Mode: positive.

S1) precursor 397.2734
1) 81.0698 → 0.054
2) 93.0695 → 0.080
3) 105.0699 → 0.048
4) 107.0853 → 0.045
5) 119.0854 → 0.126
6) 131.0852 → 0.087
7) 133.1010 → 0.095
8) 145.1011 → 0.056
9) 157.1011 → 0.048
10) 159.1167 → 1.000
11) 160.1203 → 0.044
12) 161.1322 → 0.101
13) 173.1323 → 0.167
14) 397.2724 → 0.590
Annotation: Best ion formula, uncertain: C26H37O3+. Estimated probability 0.58. tR 4.8 min.
Peaks:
  81.0698 = C6H9+
  93.0695 = C7H9+
  105.0699 = C8H9+
  107.0853 = C8H11+
  119.0854 = C9H11+
  131.0852 = C10H11+
  133.1010 = C10H13+
  145.1011 = C11H13+
  157.1011 = C12H13+
  159.1167 = C12H15+
  161.1322 = C12H17+
  173.1323 = C13H17+
  397.2724 = C26H37O3+ (precursor)

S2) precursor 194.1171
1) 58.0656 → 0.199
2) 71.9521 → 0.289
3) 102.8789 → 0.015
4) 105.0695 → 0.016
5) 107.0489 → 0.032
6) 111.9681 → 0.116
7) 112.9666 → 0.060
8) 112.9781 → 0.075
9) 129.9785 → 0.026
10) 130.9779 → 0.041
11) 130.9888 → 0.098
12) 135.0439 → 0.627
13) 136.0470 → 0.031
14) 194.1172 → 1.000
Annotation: Ion C11H16NO2+, likely [M]+ of C11H16NO2; structure open. Estimated probability 0.81. tR 4.4 min.
Peaks:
  58.0656 = C3H8N+ (loss of C8H8O2)
  107.0489 = C7H7O+ (loss of C4H9NO)
  135.0439 = C8H7O2+ (loss of C3H9N)
  194.1172 = C11H16NO2+ (precursor)
Possible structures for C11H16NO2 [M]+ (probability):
  (4-carboxyphenyl)methyl-trimethylazanium, C[N+](C)(C)Cc1ccc(C(=O)O)cc1 (0.48)
  (3-carboxyphenyl)methyl-trimethylazanium, C[N+](C)(C)Cc1cccc(C(=O)O)c1 (0.03)
  not listed (0.49)

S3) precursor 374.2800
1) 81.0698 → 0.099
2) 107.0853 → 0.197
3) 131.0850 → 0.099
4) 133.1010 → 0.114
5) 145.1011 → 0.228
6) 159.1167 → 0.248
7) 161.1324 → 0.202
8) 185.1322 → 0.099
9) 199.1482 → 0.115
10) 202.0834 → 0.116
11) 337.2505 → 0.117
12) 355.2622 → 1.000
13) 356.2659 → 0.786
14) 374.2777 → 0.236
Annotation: By mass alone: 161.1324 C12H17+, 159.1167 C12H15+, 145.1011 C11H13+, 133.1010 C10H13+, 131.0850 C10H11+, 107.0853 C8H11+, 81.0698 C6H9+. No formula scored well. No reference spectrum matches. tR 4.3 min.

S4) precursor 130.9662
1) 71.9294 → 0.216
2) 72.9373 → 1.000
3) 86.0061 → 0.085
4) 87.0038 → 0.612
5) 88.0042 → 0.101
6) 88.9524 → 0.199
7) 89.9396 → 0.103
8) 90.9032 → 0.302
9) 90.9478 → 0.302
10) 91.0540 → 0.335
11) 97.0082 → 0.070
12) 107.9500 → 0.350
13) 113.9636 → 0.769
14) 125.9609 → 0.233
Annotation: Likely inorganic or metal-containing ion. Estimated probability 0.80. tR 4.9 min.

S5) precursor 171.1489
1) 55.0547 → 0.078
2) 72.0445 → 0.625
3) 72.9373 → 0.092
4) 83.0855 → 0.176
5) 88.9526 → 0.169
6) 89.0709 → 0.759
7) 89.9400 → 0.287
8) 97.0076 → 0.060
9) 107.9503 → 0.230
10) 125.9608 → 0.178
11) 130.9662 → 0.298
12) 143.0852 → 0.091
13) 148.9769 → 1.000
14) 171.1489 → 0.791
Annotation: Best ion formula, uncertain: C9H19N2O+. tR 4.4 min.

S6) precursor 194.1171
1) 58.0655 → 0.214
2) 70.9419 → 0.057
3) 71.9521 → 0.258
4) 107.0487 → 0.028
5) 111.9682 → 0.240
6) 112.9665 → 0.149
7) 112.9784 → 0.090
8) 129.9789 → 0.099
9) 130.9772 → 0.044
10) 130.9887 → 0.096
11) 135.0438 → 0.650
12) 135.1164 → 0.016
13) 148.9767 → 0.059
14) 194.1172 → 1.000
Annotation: Ion C11H16NO2+, likely [M]+ of C11H16NO2; structure open. tR 5.0 min.

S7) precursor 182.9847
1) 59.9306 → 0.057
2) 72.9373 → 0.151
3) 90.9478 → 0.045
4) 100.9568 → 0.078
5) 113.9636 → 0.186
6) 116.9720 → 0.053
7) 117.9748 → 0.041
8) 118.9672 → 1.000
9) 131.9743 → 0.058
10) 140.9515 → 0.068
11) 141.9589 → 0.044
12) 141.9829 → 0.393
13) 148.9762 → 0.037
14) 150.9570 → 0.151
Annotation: Likely inorganic or metal-containing ion. Estimated probability 0.80. tR 5.0 min.

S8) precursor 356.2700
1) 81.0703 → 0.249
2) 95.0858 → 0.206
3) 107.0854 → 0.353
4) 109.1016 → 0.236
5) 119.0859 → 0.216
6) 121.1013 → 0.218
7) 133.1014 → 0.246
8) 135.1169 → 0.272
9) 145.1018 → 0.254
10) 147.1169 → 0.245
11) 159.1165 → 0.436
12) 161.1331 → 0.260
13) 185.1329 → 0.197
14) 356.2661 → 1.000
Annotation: By mass alone: 159.1165 C12H15+, 147.1169 C11H15+, 135.1169 C10H15+, 133.1014 C10H13+, 121.1013 C9H13+, 119.0859 C9H11+, 109.1016 C8H13+, 107.0854 C8H11+, 95.0858 C7H11+, 81.0703 C6H9+. Tentative formulas, best first: C22H34N3O+, score 0.17. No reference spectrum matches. tR 4.9 min.

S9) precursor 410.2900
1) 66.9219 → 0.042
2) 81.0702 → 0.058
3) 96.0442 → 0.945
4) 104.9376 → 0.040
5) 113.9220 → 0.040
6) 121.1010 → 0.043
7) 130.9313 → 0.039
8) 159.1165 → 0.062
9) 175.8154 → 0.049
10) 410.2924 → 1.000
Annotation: Tentative formulas, best first: C23H40NO5+, score 0.71. If C23H40NO5+: main product ions: 159.1165 C12H15+, 121.1010 C9H13+, 96.0442 C5H6NO+, 81.0702 C6H9+. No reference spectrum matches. tR 4.4 min.

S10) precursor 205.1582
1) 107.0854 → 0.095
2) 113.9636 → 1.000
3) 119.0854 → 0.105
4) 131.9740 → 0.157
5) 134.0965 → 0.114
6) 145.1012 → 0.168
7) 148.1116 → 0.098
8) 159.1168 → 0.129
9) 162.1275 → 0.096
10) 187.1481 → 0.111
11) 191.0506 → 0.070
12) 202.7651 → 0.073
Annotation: Best ion formula, uncertain: C14H21O+. tR 4.7 min.

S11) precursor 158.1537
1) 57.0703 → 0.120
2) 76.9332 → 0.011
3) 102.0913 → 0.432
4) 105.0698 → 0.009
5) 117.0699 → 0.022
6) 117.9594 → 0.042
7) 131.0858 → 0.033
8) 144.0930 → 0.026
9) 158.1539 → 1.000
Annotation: Ion C9H20NO+, likely [M+H]+ of C9H19NO; structure open. A better scan would help confirm this. Estimated probability 0.93. tR 4.6 min.
Peaks:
  57.0703 = C4H9+ (loss of C5H11NO)
  102.0913 = C5H12NO+ (loss of C4H8)
  158.1539 = C9H20NO+ (precursor)

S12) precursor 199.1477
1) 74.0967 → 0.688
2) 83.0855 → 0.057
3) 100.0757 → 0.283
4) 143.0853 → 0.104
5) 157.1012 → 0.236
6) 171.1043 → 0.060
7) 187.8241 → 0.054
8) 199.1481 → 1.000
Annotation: Composition C15H19+; not identified further. A better scan would help confirm this. tR 4.7 min.

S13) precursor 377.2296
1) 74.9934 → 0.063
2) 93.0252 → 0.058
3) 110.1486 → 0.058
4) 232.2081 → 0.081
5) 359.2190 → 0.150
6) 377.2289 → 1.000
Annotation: Ion C20H34NaO5+, likely [M+Na]+ of C20H34O5; structure open. tR 4.4 min.

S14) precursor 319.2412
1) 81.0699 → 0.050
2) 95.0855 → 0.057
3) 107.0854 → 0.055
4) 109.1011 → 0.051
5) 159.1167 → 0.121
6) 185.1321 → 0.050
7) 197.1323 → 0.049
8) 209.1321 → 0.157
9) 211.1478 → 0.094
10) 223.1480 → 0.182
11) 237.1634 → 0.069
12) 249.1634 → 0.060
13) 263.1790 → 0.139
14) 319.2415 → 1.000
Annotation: Best ion formula, uncertain: C24H31+. Estimated probability 0.77. tR 4.5 min.
Peaks:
  81.0699 = C6H9+
  95.0855 = C7H11+
  107.0854 = C8H11+
  109.1011 = C8H13+
  159.1167 = C12H15+ (loss of C12H16)
  185.1321 = C14H17+ (loss of C10H14)
  197.1323 = C15H17+ (loss of C9H14)
  209.1321 = C16H17+ (loss of C8H14)
  211.1478 = C16H19+ (loss of C8H12)
  223.1480 = C17H19+ (loss of C7H12)
  237.1634 = C18H21+ (loss of C6H10)
  249.1634 = C19H21+ (loss of C5H10)
  263.1790 = C20H23+ (loss of C4H8)
  319.2415 = C24H31+ (precursor)

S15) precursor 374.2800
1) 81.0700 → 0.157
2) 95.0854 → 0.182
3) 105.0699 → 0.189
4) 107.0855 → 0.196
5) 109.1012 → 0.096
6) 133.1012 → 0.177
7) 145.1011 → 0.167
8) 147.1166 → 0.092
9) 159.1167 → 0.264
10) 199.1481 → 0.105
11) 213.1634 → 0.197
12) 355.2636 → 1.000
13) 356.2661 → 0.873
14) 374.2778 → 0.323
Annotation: By mass alone: 159.1167 C12H15+, 147.1166 C11H15+, 145.1011 C11H13+, 133.1012 C10H13+, 109.1012 C8H13+, 107.0855 C8H11+, 105.0699 C8H9+, 95.0854 C7H11+, 81.0700 C6H9+. No formula scored well. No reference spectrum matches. tR 4.9 min.

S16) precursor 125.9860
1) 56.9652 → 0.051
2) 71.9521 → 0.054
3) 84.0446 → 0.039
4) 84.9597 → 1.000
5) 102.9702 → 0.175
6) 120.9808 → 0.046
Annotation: Reads as calcium adduct ion (CaC3H4NO2+). Estimated probability 0.65. tR 4.4 min.

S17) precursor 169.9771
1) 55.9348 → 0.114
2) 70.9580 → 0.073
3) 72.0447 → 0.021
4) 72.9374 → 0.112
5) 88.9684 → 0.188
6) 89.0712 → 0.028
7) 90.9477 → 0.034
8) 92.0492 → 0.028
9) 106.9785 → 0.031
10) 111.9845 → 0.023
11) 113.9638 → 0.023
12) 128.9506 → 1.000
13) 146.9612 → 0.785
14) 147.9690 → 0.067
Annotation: Likely inorganic or metal-containing ion. Estimated probability 0.80. tR 4.8 min.

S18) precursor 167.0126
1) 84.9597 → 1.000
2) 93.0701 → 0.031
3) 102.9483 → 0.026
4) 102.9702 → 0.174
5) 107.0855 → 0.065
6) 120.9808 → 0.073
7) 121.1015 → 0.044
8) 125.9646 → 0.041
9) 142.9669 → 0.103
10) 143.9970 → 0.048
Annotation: Likely inorganic or metal-containing ion. Estimated probability 0.80. tR 4.5 min.

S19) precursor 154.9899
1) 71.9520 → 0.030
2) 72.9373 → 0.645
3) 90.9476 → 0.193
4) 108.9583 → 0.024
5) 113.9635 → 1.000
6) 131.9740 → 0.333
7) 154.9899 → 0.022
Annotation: Likely inorganic or metal-containing ion. Estimated probability 0.80. tR 4.9 min.

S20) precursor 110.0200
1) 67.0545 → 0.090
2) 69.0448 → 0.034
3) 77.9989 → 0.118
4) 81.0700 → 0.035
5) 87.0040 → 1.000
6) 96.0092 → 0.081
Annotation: Reads as magnesium adduct ion (MgC2H4N3O+). A better scan would help confirm this. Estimated probability 0.90. tR 4.9 min.

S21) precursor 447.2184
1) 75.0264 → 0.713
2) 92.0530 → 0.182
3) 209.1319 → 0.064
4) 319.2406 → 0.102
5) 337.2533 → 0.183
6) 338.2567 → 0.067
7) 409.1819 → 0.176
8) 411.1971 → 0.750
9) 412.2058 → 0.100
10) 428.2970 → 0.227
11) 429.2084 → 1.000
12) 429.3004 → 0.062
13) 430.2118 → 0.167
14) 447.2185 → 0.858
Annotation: Mass differences fit H2O to 429.2084, 2 H2O to 411.1971. Tentative formulas, best first: C25H35O5S+, score 0.19. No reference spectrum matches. tR 5.1 min.

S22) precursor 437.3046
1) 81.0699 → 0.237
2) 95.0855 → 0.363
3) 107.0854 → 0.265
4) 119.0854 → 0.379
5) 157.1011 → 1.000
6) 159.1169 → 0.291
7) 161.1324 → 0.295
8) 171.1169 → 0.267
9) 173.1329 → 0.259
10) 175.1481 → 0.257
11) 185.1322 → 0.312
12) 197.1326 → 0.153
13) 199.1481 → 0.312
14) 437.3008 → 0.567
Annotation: By mass alone: 173.1329 C13H17+, 171.1169 C13H15+, 161.1324 C12H17+, 159.1169 C12H15+, 157.1011 C12H13+, 119.0854 C9H11+, 107.0854 C8H11+, 95.0855 C7H11+, 81.0699 C6H9+. No formula scored well. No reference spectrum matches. tR 4.8 min.

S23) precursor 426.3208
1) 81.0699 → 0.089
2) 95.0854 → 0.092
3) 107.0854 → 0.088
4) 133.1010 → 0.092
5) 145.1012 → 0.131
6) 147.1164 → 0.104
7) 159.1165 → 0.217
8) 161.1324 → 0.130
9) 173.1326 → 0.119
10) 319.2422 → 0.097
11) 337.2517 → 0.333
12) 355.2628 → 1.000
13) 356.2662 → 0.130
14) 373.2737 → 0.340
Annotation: Likely Muricholic acid, CC(CCC(=O)O)C1CCC2C3C(O)C(O)C4CC(O)CCC4(C)C3CCC12C (C24H40O5, [M+NH4]+). Class: Steroids and steroid derivatives. Estimated probability 0.73. tR 4.5 min.
Peaks:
  81.0699 = C6H9+
  95.0854 = C7H11+
  107.0854 = C8H11+
  133.1010 = C10H13+
  145.1012 = C11H13+
  147.1164 = C11H15+
  159.1165 = C12H15+
  161.1324 = C12H17+
  173.1326 = C13H17+
  337.2517 = C24H33O+ (loss of H11NO4)
  355.2628 = C24H35O2+ (loss of H9NO3)
  373.2737 = C24H37O3+ (loss of 2 H2O + NH3)
Possible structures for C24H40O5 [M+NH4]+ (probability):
  Muricholic acid, CC(CCC(=O)O)C1CCC2C3C(O)C(O)C4CC(O)CCC4(C)C3CCC12C (0.73)
  CC(CCC(=O)O)C1CCC2C3C(O)CC4CC(O)CCC4(C)C3C(O)CC12C (0.05)
  not listed (0.22)

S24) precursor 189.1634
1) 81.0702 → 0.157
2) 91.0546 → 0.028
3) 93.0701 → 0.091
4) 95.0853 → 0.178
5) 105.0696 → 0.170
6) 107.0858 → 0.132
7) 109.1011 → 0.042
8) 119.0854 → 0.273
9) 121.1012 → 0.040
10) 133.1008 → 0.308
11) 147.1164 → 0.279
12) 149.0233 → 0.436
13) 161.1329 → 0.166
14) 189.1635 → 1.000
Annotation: Composition C14H21+; not identified further. Estimated probability 1.00. tR 5.0 min.
Peaks:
  81.0702 = C6H9+ (loss of C8H12)
  91.0546 = C7H7+ (loss of C7H14)
  93.0701 = C7H9+ (loss of C7H12)
  95.0853 = C7H11+ (loss of C7H10)
  105.0696 = C8H9+ (loss of C6H12)
  107.0858 = C8H11+ (loss of C6H10)
  109.1011 = C8H13+ (loss of C6H8)
  119.0854 = C9H11+ (loss of C5H10)
  121.1012 = C9H13+ (loss of C5H8)
  133.1008 = C10H13+ (loss of C4H8)
  147.1164 = C11H15+ (loss of C3H6)
  161.1329 = C12H17+ (loss of C2H4)
  189.1635 = C14H21+ (precursor)
Possible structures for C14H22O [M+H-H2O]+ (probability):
  C=C(C)C1CCC2(C)CCC(O)C=C2C1 (0.09)
  CC1(O)CCC2C=CCC3C(C21)C3(C)C (in silico) (0.03)
  CC1=CC2(C=CC(C)O2)C(C(C)C)CC1 (0.03)
  not listed (0.85)

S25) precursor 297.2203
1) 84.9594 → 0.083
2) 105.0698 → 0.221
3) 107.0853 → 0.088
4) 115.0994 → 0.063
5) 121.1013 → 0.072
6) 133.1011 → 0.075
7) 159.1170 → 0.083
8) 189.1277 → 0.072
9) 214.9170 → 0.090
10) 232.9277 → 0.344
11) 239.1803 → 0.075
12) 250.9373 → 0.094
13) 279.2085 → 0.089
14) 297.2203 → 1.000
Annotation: Best ion formula, uncertain: C21H29O+. A better scan would help confirm this. tR 4.3 min.

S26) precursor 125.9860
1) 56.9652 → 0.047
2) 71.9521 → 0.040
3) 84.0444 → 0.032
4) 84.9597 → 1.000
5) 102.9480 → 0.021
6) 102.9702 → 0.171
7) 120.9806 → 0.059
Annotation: Reads as calcium adduct ion (CaC3H4NO2+). Estimated probability 0.65. tR 4.9 min.

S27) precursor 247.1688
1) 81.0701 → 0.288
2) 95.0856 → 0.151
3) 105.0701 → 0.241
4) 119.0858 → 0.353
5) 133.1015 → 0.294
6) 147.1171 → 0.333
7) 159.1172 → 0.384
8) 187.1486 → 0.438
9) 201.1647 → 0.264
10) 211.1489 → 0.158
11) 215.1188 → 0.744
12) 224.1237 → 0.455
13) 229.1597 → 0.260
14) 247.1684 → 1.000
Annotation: Composition C16H23O2+; not identified further. Estimated probability 0.98. tR 4.6 min.
Peaks:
  81.0701 = C6H9+ (loss of C10H14O2)
  95.0856 = C7H11+ (loss of C9H12O2)
  105.0701 = C8H9+ (loss of C8H14O2)
  119.0858 = C9H11+ (loss of C7H12O2)
  133.1015 = C10H13+ (loss of C6H10O2)
  147.1171 = C11H15+ (loss of C5H8O2)
  159.1172 = C12H15+ (loss of C4H8O2)
  187.1486 = C14H19+ (loss of C2H4O2)
  211.1489 = C16H19+ (loss of 2 H2O)
  247.1684 = C16H23O2+ (precursor)

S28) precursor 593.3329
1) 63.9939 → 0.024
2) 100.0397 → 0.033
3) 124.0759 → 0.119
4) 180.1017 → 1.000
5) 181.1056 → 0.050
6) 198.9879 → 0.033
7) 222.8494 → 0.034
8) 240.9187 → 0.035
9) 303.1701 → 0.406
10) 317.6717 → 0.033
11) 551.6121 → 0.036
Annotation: [M+H]+ of C33H44N4O6; best candidate, uncertain: Urobilinogen, CCC1=C(C)C(Cc2[nH]c(Cc3[nH]c(CC4NC(=O)C(C)=C4CC)c(C)c3CCC(=O)O)c(CCC(=O)O)c2C)NC1=O. Class: Tetrapyrroles and derivatives. Estimated probability 0.61. tR 5.1 min.
Peaks:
  124.0759 = C7H10NO+
  180.1017 = C10H14NO2+
  303.1701 = C17H23N2O3+
Possible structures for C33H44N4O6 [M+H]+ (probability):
  Urobilinogen, CCC1=C(C)C(Cc2[nH]c(Cc3[nH]c(CC4NC(=O)C(C)=C4CC)c(C)c3CCC(=O)O)c(CCC(=O)O)c2C)NC1=O (0.61)
  CCC1=C(C)C(Cc2[nH]c(Cc3[nH]c(CC4NC(=O)C(CC)=C4C)c(C)c3CCC(=O)O)c(CCC(=O)O)c2C)NC1=O (0.06)
  not listed (0.33)

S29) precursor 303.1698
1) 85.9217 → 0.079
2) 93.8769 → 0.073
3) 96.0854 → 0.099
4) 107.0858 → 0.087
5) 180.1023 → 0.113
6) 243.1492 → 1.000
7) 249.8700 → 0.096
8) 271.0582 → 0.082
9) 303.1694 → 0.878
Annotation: Ion C17H23N2O3+, likely [M+H]+ of C17H22N2O3; structure open. Estimated probability 0.85. tR 4.6 min.
Peaks:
  107.0858 = C8H11+ (loss of C9H12N2O3)
  180.1023 = C10H14NO2+ (loss of C7H9NO)
  243.1492 = C15H19N2O+ (loss of C2H4O2)
  303.1694 = C17H23N2O3+ (precursor)
Possible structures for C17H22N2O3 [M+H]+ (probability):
  13-O-Acetylbaptifoline, CC(=O)OC1CCN2CC3CC(Cn4c3cccc4=O)C2C1 (0.16)
  not listed (0.84)

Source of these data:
Sample origin: Rattus norvegicus
Instrument: Q Exactive
Study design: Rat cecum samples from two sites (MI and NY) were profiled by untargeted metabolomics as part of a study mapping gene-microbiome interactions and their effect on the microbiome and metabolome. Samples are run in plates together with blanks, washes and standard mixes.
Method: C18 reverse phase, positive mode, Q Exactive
Material: cecum
Setting: site MI
Extract: 50% MeOH
Data set: CMI - SEED - Cecum Metabolomics
Repository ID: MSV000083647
